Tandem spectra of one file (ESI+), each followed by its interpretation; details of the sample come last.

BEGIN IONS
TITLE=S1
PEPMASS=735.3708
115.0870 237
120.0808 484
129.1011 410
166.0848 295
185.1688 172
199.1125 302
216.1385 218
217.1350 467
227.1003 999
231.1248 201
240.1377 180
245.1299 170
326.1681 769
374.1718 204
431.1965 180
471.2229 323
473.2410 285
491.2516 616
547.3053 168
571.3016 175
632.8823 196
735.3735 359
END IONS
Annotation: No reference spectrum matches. Formula: undetermined. Low-mass fragments fit 120.0808 C8H10N+, 115.0870 C5H11N2O+. Commonly read as 120.0808 (phenylalanine immonium), though other structures fit. RT = 183 s

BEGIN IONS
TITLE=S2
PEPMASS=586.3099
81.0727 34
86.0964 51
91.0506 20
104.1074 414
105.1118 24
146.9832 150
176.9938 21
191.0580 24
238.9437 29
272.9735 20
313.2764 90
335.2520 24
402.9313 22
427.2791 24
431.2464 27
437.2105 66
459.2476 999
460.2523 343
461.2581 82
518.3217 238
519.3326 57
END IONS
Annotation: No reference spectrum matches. Formula: undetermined. Low-mass fragments fit 104.1074 C5H14NO+, 86.0964 C5H12N+. Commonly read as 104.1074 (choline), though other structures fit. RT = 373 s

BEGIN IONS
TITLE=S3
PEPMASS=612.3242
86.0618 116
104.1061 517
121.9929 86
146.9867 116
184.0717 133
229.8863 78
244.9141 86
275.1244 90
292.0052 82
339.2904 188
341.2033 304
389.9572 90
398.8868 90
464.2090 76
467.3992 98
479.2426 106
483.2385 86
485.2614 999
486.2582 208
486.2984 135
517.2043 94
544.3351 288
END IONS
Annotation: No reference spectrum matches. Formula: undetermined. Low-mass fragments fit 104.1061 C5H14NO+. Commonly read as 104.1061 (choline), though other structures fit. RT = 381 s

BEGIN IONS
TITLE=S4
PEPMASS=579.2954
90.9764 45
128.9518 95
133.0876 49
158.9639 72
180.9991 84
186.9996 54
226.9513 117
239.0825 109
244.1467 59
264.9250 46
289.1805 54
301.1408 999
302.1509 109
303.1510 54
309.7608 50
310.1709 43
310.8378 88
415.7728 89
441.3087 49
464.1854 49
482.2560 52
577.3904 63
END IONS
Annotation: Best ion formula, uncertain: C32H44NaO8+. This scan alone may not settle the call. RT = 392 s.
Assigned peaks: 289.1805 C18H25O3+; 301.1408 C16H22NaO4+; 302.1509 C18H22O4+•

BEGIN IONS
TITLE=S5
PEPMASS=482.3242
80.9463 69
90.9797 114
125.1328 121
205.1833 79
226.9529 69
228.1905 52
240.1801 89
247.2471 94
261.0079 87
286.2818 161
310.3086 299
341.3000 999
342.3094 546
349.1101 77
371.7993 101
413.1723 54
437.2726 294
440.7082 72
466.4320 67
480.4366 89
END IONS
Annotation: Ion formula C23H49NO7P+; adduct and structure open. Another ion of the same compound would help confirm this. RT = 393 s

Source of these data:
Sample origin: Gardnerella vaginalis
Acquired on: maXis
Preparation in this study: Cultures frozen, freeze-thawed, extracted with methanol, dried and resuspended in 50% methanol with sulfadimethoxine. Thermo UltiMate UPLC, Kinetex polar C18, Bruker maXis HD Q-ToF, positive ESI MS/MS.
Sample: strain: Gardnerella vaginalis JCP8481B; method: polar C18 reverse phase, positive ESI, maXis Q-ToF; material: bacterial culture; medium: fecal culture medium with bile salts; extract: methanol; time: 72 h anaerobic incubation
Dataset: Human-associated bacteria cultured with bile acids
